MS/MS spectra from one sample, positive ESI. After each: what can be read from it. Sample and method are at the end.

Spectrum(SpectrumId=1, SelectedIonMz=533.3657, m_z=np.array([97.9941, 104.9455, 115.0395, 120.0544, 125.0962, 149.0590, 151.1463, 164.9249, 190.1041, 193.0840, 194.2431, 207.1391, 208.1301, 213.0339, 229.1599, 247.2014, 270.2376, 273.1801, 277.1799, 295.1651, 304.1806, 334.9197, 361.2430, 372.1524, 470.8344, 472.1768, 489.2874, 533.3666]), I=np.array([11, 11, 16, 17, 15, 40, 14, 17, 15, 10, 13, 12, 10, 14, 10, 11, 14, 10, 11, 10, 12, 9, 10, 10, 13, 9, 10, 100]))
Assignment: Low-mass fragments fit 115.0395 C5H7O3+. No confident formula. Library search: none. tR 6.9 min.

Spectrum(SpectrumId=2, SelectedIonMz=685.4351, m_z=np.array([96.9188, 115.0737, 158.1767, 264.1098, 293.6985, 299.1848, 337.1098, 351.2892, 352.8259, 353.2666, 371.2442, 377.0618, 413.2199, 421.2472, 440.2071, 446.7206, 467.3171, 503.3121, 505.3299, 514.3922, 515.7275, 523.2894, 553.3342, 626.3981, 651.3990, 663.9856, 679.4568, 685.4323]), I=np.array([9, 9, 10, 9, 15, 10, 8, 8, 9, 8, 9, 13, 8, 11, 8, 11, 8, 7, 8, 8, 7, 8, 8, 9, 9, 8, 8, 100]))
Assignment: The ion is C42H63NaO4P+. Another ion of the same compound would help confirm this. tR 9.4 min.

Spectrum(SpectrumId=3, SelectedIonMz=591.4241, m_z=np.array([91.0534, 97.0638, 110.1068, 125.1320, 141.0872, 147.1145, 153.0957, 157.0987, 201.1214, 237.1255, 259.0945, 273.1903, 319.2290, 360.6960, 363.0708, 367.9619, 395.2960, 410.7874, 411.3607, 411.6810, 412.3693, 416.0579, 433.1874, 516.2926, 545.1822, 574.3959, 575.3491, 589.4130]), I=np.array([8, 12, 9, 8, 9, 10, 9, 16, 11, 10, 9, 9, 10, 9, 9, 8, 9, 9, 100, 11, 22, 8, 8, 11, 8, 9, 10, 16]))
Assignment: Precursor loses C6H12O6 to 411.3607. Peaks explained: 411.3607 C29H47O+, 125.1320 C9H17+. Tentative composition C35H59O7+. tR 8.4 min.

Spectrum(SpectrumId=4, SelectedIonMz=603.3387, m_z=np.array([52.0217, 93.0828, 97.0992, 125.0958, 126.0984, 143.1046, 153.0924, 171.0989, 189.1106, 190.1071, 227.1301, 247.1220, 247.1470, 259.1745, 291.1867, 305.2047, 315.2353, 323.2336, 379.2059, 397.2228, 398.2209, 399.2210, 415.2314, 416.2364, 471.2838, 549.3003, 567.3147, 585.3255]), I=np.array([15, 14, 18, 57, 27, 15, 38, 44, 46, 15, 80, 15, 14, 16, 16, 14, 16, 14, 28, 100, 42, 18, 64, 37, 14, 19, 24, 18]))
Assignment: Tentative composition C30H51O12+. This scan alone may not settle the call. Much of the strong signal is not assigned to this ion. tR 6.2 min.

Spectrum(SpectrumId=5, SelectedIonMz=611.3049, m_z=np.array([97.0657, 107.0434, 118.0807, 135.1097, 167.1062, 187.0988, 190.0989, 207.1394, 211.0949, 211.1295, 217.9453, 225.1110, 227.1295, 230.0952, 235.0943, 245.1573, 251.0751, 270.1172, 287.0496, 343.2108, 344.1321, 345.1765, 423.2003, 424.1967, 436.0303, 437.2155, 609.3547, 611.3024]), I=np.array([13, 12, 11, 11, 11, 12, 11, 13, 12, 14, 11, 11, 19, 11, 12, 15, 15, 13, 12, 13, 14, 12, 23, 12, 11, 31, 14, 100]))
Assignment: Tentative composition C29H48NaO12+. Another ion of the same compound would help confirm this. tR 6.0 min.

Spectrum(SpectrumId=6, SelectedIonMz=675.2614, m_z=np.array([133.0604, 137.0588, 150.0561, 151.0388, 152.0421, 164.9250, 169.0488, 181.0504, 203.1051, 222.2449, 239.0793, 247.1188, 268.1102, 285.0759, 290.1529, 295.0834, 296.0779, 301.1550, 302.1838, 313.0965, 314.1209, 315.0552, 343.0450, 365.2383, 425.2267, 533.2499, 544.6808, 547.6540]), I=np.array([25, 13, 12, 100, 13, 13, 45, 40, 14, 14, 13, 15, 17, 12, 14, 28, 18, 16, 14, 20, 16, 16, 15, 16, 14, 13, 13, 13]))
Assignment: Tentative composition C34H43O14+. This scan alone may not settle the call. tR 4.4 min.

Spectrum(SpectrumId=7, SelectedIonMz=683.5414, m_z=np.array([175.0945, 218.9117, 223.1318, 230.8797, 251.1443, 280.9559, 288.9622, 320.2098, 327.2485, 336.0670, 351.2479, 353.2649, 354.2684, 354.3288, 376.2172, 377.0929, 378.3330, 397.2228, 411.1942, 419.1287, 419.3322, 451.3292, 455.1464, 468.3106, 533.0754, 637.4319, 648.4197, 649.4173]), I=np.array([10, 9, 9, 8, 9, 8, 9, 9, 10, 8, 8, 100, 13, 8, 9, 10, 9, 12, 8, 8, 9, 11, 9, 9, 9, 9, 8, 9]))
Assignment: Tentative composition C38H76NaO8+. This scan alone may not settle the call. tR 8.5 min.

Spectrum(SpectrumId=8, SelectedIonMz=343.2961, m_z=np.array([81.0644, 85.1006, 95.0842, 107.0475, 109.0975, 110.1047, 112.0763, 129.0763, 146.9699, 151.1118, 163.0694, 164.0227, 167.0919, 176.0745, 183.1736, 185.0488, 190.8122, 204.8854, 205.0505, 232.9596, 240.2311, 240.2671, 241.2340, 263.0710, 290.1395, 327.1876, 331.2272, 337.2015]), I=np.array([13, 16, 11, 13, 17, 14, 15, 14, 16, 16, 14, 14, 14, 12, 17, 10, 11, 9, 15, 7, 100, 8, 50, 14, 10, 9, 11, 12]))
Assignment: Assigned ions: 240.2311 C15H30NO+, 183.1736 C12H23O+, 151.1118 C10H15O+. The ion is C19H39N2O3+. tR 5.5 min.

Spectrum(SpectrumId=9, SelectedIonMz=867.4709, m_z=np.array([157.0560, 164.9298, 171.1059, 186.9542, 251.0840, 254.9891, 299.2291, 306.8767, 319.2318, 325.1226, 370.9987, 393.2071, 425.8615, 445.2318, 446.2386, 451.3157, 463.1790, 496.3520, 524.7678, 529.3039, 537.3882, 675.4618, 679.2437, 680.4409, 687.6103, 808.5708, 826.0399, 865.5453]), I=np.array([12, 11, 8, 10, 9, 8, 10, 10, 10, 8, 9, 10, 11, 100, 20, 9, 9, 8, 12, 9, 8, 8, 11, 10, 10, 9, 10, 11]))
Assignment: Tentative composition C40H78NaO14P2+. Another ion of the same compound would help confirm this. tR 7.9 min.

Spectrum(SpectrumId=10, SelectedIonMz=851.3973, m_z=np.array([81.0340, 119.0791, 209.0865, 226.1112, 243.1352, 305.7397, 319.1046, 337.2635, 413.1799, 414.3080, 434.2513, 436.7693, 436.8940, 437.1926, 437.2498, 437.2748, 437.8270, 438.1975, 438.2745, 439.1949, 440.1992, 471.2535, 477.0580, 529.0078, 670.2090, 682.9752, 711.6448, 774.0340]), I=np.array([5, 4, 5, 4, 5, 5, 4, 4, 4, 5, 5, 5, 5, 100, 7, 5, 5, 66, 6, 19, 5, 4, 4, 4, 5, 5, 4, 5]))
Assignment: Tentative composition C48H60NaO12+. This scan alone may not settle the call. tR 6.2 min.

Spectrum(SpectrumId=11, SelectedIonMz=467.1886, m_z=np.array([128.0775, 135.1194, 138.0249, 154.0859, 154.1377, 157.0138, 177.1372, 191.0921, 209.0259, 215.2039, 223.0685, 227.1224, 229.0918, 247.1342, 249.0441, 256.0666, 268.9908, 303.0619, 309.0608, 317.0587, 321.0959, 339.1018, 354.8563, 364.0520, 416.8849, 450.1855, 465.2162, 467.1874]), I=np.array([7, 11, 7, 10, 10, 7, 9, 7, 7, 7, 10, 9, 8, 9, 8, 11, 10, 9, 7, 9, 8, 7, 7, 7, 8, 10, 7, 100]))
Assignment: Tentative composition C21H32NaO10+. This scan alone may not settle the call. tR 3.4 min.

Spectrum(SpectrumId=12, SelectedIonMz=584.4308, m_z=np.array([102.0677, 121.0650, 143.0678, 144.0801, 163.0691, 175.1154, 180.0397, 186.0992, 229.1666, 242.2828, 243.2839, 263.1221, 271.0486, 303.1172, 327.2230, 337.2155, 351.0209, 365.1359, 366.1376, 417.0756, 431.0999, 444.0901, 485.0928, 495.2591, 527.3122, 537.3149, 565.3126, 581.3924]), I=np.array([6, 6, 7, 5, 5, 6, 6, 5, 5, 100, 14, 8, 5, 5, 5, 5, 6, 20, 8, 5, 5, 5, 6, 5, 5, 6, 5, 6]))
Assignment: Low-mass fragments fit 144.0801 C10H10N+, 121.0650 C8H9O+. No confident formula. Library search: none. tR 7.2 min.

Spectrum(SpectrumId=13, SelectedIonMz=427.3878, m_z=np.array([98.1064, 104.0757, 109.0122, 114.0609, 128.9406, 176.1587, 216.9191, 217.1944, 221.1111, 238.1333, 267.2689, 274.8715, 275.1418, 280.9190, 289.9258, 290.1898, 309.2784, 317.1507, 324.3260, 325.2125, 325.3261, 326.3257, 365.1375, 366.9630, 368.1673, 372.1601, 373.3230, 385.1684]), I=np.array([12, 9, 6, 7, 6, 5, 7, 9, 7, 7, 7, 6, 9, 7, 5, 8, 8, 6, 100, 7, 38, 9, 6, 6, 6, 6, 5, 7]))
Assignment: Fragments: 324.3260 C21H42NO+, 309.2784 C20H37O2+, 267.2689 C18H35O+, 217.1944 C16H25+. Tentative composition C25H51N2O3+. tR 7.4 min.
Possible structures for C25H50N2O3 [M+H]+ (probability): carboxymethyl-dimethyl-[3-(octadecanoylamino)propyl]azanium, CCCCCCCCCCCCCCCCCC(=O)NCCC[N+](C)(C)CC(=O)[O-], p=0.21 | CC(C)CCCCCCCCCCCCCCC(=O)NCCC[N+](C)(C)CC(=O)[O-], p=0.04 | none of these, p=0.75

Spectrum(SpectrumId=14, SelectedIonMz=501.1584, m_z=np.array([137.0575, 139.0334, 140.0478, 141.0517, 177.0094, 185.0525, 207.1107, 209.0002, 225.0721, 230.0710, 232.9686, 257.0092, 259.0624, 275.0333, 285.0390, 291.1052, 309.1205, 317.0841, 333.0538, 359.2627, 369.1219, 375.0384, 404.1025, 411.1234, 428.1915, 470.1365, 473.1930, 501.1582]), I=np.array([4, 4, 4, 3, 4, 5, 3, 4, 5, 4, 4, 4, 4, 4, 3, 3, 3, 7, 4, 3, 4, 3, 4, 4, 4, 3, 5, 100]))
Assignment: Tentative composition C20H30NaO13+. Another ion of the same compound would help confirm this. tR 3.2 min.

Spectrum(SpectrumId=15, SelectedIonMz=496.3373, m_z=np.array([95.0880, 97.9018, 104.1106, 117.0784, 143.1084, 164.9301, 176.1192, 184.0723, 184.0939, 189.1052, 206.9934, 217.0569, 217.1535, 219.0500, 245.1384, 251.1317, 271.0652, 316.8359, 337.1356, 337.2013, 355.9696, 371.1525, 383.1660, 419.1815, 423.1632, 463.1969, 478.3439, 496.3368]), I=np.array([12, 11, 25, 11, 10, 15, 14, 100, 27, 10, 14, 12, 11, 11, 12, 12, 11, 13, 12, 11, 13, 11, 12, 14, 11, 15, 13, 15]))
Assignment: Tentative composition C24H51NO7P+. This scan alone may not settle the call. tR 6.8 min.

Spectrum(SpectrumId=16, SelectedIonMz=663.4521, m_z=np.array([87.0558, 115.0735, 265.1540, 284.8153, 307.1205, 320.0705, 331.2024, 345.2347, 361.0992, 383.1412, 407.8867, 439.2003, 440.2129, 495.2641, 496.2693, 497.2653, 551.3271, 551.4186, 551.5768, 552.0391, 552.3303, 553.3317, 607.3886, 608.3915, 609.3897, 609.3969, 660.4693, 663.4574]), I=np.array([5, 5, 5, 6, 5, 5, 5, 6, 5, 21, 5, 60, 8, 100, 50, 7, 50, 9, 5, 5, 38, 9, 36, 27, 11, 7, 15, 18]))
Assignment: Precursor loses C4H8 to 607.3886. Fragment formulas: 607.3886 C38H56O4P+, 551.3271 C34H48O4P+, 495.2641 C30H40O4P+, 383.1412 C22H24O4P+, 331.2024 C17H32O4P+. Likely Tris(2,4-di-tert-butylphenyl)phosphate, CC(C)(C)c1ccc(OP(=O)(Oc2ccc(C(C)(C)C)cc2C(C)(C)C)Oc2ccc(C(C)(C)C)cc2C(C)(C)C)c(C(C)(C)C)c1 (C42H63O4P, [M+H]+). tR 9.6 min.
Possible structures for C42H63O4P [M+H]+ (probability): Tris(2,4-di-tert-butylphenyl)phosphate, CC(C)(C)c1ccc(OP(=O)(Oc2ccc(C(C)(C)C)cc2C(C)(C)C)Oc2ccc(C(C)(C)C)cc2C(C)(C)C)c(C(C)(C)C)c1, p=0.81 | none of these, p=0.19

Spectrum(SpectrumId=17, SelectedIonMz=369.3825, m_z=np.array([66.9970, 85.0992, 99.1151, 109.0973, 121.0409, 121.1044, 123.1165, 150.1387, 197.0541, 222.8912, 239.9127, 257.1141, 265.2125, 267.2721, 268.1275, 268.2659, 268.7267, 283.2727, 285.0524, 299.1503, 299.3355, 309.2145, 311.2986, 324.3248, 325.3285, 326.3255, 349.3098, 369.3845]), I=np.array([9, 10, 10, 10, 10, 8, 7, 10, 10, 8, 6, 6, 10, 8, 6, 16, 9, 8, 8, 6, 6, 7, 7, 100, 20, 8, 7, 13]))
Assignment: Precursor loses C2H7N to 324.3248. Main product ions: 324.3248 C21H42NO+, 283.2727 C17H35N2O+, 123.1165 C9H15+. Ion C23H49N2O+, likely [M+H]+ of C23H48N2O; structure open. tR 8.0 min.
Possible structures for C23H48N2O [M+H]+ (probability): Stearamidopropyl dimethylamine, CCCCCCCCCCCCCCCCCC(=O)NCCCN(C)C, p=0.47 | N-[3-(dimethylamino)propyl]-16-methylheptadecanamide, CC(C)CCCCCCCCCCCCCCC(=O)NCCCN(C)C, p=0.05 | none of these, p=0.48

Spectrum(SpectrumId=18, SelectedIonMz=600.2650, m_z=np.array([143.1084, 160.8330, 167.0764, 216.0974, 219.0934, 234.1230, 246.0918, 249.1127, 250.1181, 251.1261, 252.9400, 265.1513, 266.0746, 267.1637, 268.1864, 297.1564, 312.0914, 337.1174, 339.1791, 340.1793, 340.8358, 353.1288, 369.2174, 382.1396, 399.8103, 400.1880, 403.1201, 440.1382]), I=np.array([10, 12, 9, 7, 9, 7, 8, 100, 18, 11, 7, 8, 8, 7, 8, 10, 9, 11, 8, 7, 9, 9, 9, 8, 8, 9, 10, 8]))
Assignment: Fragments: 339.1791 C18H27O6+, 312.0914 C10H18NO10+, 249.1127 C14H17O4+, 246.0918 C17H12NO+. Tentative composition C28H42NO13+. tR 3.6 min.
Possible structures for C28H38O13 [M+NH4]+ (probability): Lyoniresinol 9'-glucoside, COc1cc(C2c3c(cc(OC)c(O)c3OC)CC(CO)C2COC2OC(CO)C(O)C(O)C2O)cc(OC)c1O, p=0.30 | Lyoniresinol 9-glucoside, COc1cc(C2c3c(cc(OC)c(O)c3OC)CC(COC3OC(CO)C(O)C(O)C3O)C2CO)cc(OC)c1O, p=0.05 | none of these, p=0.65

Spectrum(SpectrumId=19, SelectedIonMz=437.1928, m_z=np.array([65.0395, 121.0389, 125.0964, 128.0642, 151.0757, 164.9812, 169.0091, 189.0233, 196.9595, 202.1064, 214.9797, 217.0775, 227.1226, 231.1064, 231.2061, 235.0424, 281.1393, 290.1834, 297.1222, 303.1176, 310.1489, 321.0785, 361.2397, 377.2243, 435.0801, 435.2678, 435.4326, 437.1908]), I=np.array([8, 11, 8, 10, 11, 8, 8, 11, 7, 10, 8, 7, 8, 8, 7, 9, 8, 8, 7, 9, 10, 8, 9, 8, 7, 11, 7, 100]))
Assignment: Tentative composition C24H30NaO6+. This scan alone may not settle the call. tR 6.2 min.

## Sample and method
Source: Mus musculus
MS platform: maXis
Preparation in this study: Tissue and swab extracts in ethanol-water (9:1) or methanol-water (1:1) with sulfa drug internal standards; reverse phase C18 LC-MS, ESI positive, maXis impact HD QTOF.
Health: healthy
Extract: ethanol-water (9:1)
Method: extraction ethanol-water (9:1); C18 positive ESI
Sex: female
Genotype: germ free
Project: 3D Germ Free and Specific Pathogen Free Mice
